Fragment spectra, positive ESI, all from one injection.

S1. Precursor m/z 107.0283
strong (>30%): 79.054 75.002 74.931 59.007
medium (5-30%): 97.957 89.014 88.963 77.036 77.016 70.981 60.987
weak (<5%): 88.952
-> Losses from the precursor: CH2O to 77.016, CH4O to 75.002, C2H6O to 60.987. No confident formula. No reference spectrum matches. tR 4.2 min.

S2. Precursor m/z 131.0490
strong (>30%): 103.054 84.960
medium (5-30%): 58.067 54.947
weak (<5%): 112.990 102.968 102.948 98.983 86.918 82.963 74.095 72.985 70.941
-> The ion is C9H7O+. A better scan would help confirm this. Much of the strong signal is not assigned to this ion. tR 4.2 min.

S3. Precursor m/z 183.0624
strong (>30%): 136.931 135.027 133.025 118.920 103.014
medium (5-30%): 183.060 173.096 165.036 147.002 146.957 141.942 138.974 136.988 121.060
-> Reads as inorganic or metal-containing ion. A better scan would help confirm this. Confidence 0.78. tR 4.2 min.

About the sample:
MS platform: 6545 Q-TOF LC/MS
Run type: pooled QC
Title: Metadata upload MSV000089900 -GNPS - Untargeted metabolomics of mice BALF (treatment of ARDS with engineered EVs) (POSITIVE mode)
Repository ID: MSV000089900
